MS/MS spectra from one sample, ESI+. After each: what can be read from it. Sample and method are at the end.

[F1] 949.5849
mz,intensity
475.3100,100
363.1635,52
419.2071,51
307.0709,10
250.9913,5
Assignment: Tentative composition C56H87O8P2+. This scan alone may not settle the call. Observed at 21.2 min.
Ranked candidates for C28H43O4P [2M+H]+: bis(2,4-ditert-butylphenyl) hydrogen phosphate, CC(C)(C)c1ccc(OP(=O)(O)Oc2ccc(C(C)(C)C)cc2C(C)(C)C)c(C(C)(C)C)c1: 0.29; bis(2,6-ditert-butylphenyl) hydrogen phosphate, CC(C)(C)c1cccc(C(C)(C)C)c1OP(=O)(O)Oc1c(C(C)(C)C)cccc1C(C)(C)C: 0.03; not listed: 0.68

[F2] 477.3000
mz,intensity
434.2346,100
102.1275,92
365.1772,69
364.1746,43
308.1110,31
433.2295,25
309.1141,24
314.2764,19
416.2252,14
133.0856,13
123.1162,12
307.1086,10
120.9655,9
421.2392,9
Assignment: Low-mass fragments fit 102.1275 C6H16N+. Observed at 21.2 min.

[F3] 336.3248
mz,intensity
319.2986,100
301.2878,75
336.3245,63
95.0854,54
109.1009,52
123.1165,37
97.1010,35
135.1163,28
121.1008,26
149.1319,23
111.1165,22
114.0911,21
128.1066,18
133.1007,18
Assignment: Losses from the precursor: NH3 to 319.2986, H2O + NH3 to 301.2878. A weak lead: FA 22:2 amide, C22H41NO, [M+H]+. Observed at 21.4 min.

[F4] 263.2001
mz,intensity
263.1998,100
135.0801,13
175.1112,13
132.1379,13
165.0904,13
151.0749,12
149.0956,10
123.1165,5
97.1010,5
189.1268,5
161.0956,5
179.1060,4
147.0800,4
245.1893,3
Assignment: Losses from the precursor: H2O to 245.1893. Ion C17H27O2+, likely [M+H]+ of C17H26O2; structure open. Observed at 21.5 min.

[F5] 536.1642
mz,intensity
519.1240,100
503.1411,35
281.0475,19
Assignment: Likely siloxane background ion. This scan alone may not settle the call. Observed at 21.6 min.

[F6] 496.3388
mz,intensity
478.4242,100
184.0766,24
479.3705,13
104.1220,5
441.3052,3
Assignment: Tentative composition C24H51NO7P+. Possibly formed in the source. Some main peaks are unassigned, so the spectrum may be mixed. Observed at 21.8 min.

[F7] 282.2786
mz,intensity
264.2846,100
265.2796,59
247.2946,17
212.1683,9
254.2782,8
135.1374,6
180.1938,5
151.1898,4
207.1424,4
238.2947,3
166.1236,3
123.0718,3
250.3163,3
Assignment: Tentative composition C18H36NO+. This scan alone may not settle the call. Observed at 21.8 min.

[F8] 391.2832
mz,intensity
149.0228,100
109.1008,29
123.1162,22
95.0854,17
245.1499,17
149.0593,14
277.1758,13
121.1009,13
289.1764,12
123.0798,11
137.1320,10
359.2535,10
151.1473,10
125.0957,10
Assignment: Tentative composition C24H39O4+. Observed at 21.8 min.

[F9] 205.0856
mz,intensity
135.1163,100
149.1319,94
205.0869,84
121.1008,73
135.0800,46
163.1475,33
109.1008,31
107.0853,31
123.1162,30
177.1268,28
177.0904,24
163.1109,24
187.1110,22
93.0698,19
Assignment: Losses from the precursor: CO to 177.0904. Composition C12H13O3+; not identified further. Observed at 21.9 min.

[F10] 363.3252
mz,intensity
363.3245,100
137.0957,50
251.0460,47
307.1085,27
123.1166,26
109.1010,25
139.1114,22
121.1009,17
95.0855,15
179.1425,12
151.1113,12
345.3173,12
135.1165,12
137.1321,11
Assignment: Fragment formulas: 137.0957 C9H13O+, 123.1166 C9H15+, 109.1010 C8H13+. Tentative composition C24H43O2+. Observed at 22.1 min.

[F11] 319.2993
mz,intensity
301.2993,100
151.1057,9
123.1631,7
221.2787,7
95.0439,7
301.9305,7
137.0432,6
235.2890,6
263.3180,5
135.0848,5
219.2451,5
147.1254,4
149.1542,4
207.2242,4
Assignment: Composition C22H39O+; not identified further. This scan alone may not settle the call. Some main peaks are unassigned, so the spectrum may be mixed. Observed at 22.2 min.

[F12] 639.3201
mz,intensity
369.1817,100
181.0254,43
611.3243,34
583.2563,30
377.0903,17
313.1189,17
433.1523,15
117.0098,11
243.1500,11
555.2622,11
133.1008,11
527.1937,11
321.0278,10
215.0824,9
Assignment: Losses from the precursor: CO to 611.3243, C4H8 to 583.2563. Low-mass fragments fit 133.1008 C10H13+. Tentative formulas, best first: C42H43N2O4+ (96% of fragment height). Observed at 22.3 min.

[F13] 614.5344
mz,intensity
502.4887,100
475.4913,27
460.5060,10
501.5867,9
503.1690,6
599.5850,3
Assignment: Tentative composition C36H72NO6+. This scan alone may not settle the call. Some main peaks are unassigned, so the spectrum may be mixed. Observed at 22.3 min.

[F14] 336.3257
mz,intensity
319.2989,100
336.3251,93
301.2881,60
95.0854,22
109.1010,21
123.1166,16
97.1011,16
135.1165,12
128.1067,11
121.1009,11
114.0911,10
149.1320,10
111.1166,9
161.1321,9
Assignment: Losses from the precursor: NH3 to 319.2989, H2O + NH3 to 301.2881. Composition C22H42NO+; not identified further. Observed at 22.4 min.

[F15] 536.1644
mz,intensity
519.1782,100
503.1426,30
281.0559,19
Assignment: Likely siloxane background ion. This scan alone may not settle the call. Observed at 22.7 min.

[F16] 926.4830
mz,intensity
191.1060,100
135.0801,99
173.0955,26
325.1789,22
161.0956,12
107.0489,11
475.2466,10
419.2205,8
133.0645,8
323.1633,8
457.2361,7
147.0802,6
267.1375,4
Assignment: Fragments: 191.1060 C12H15O2+, 135.0801 C9H11O+. Tentatively CC(C)(c1ccc(OCC(O)COc2ccc(C(C)(C)c3ccc(OCC4CO4)cc3)cc2)cc1)c1ccc(OCC(O)COc2ccc(C(C)(C)c3ccc(OCC4CO4)cc3)cc2)cc1 or a related isomer (C57H64O10, [M+NH4]+). Class: Benzene and substituted derivatives. Observed at 22.7 min.
Ranked candidates for C57H64O10 [M+NH4]+: CC(C)(c1ccc(OCC(O)COc2ccc(C(C)(C)c3ccc(OCC4CO4)cc3)cc2)cc1)c1ccc(OCC(O)COc2ccc(C(C)(C)c3ccc(OCC4CO4)cc3)cc2)cc1: 0.38; not listed: 0.62

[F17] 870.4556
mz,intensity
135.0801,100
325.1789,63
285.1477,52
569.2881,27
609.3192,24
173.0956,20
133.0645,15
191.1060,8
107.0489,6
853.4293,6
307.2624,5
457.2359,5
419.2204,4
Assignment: Ion C54H64NO9+, likely [M+NH4]+ of C54H60O9; structure open. Class: Benzene and substituted derivatives. Observed at 22.7 min.
Ranked candidates for C54H60O9 [M+NH4]+: CC1(C)c2ccc(cc2)OCC(O)COc2ccc(cc2)C(C)(C)c2ccc(cc2)OCC(O)COc2ccc(cc2)C(C)(C)c2ccc(cc2)OCC(O)COc2ccc1cc2: 0.16; CC(C)(c1ccc(O)cc1)c1ccc(OCC(O)COc2ccc(C(C)(C)c3ccc(OCC(O)COc4ccc(C(C)(C)c5ccc(OCC6CO6)cc5)cc4)cc3)cc2)cc1 (in silico): 0.06; C=C(C)c1ccccc1OCC(O)COc1ccc(C(C)(C)c2ccc(OCC(O)COc3ccc(C(C)(C)c4ccc(OCC(O)COc5ccccc5)cc4)cc3)cc2)cc1 (in silico): 0.03; not listed: 0.75

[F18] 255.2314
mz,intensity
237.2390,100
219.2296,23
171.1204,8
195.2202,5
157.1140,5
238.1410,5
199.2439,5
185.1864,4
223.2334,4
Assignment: Composition C16H31O2+; not identified further. This scan alone may not settle the call. Some main peaks are unassigned, so the spectrum may be mixed. Observed at 22.8 min.

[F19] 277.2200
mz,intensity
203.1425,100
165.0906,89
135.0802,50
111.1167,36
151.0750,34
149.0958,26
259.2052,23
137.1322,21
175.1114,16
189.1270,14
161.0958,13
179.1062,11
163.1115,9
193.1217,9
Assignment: Not annotated. Observed at 22.9 min.

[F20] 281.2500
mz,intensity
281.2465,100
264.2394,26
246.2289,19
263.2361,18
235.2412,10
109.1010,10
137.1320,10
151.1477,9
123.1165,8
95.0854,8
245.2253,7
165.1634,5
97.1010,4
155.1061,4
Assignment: Fragment formulas: 263.2361 C18H31O+, 235.2412 C17H31+, 109.1010 C8H13+. Composition C18H33O2+; not identified further. Observed at 22.9 min.

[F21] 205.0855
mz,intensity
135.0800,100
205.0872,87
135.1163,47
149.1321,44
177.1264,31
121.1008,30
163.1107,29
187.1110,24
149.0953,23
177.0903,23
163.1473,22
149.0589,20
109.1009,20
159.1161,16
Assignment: Losses from the precursor: CO to 177.0903. Peaks explained: 177.0903 C11H13O2+, 149.0953 C10H13O+, 135.0800 C9H11O+, 121.1008 C9H13+. Composition C12H13O3+; not identified further. Observed at 23.0 min.

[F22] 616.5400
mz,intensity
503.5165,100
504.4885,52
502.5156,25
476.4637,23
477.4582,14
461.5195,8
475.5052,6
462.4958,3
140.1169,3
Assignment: Likely inorganic or metal-containing ion. This scan alone may not settle the call. Observed at 23.1 min.

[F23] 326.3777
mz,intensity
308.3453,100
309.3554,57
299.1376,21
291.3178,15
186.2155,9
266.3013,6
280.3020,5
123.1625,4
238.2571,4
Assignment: Tentative composition C22H48N+. Class: Organonitrogen compounds. Observed at 23.1 min.
Ranked candidates: Didecyl-dimethylammonium, CCCCCCCCCC[N+](C)(C)CCCCCCCCCC as [M]+: 0.26; docosan-1-amine, CCCCCCCCCCCCCCCCCCCCCCN as [M+H]+: 0.06; not listed: 0.68

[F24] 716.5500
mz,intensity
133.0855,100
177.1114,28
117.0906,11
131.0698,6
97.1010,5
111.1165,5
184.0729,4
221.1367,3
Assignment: Main product ions: 177.1114 C8H17O4+, 133.0855 C6H13O3+, 131.0698 C6H11O3+, 117.0906 C6H13O2+, 111.1165 C8H15+, 97.1010 C7H13+. Tentatively CCCCCCCCCCCCCCOCCOCCOCCOCCOCCOCCOCCOCCOCCOCCOCCO or a related isomer (C36H74O12, [M+NH4]+). Class: Organooxygen compounds. Observed at 23.1 min.
Ranked candidates for C36H74O12 [M+NH4]+: CCCCCCCCCCCCCCOCCOCCOCCOCCOCCOCCOCCOCCOCCOCCOCCO: 0.32; not listed: 0.68

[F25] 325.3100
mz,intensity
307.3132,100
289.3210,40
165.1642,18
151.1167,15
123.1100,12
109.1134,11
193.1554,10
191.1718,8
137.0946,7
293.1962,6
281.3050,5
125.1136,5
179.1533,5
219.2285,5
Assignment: Composition C21H41O2+; not identified further. This scan alone may not settle the call. Some main peaks are unassigned, so the spectrum may be mixed. Observed at 23.3 min.

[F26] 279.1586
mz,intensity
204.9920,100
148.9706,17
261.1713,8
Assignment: Composition C16H23O4+; not identified further. This scan alone may not settle the call. Some main peaks are unassigned, so the spectrum may be mixed. Observed at 23.3 min.

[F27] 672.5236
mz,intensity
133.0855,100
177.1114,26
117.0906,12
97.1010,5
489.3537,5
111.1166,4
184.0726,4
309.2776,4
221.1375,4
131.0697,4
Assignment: Tentatively CCCCCCCCCCCCCCOCCOCCOCCOCCOCCOCCOCCOCCOCCOCCO or a related isomer (C34H70O11, [M+NH4]+). Class: Organooxygen compounds. Observed at 23.4 min.
Ranked candidates for C34H70O11 [M+NH4]+: CCCCCCCCCCCCCCOCCOCCOCCOCCOCCOCCOCCOCCOCCOCCO: 0.30; not listed: 0.70

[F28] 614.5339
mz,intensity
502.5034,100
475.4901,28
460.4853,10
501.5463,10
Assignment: Likely inorganic or metal-containing ion. This scan alone may not settle the call. Observed at 23.5 min.

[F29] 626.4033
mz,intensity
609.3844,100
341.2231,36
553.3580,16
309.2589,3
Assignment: Composition C37H56NO7+; not identified further. This scan alone may not settle the call. Observed at 23.6 min.

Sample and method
Sample origin: Homo sapiens
Acquired on: LTQ Orbitrap Velos
Preparation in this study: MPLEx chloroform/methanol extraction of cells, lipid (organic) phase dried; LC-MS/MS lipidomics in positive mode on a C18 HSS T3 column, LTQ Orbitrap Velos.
Run details: treatment: icMERS-CoV infection; material: primary lung fibroblasts; method: lipidomics LC-MS/MS, HSST3 column, positive mode; time: 0 h
Study: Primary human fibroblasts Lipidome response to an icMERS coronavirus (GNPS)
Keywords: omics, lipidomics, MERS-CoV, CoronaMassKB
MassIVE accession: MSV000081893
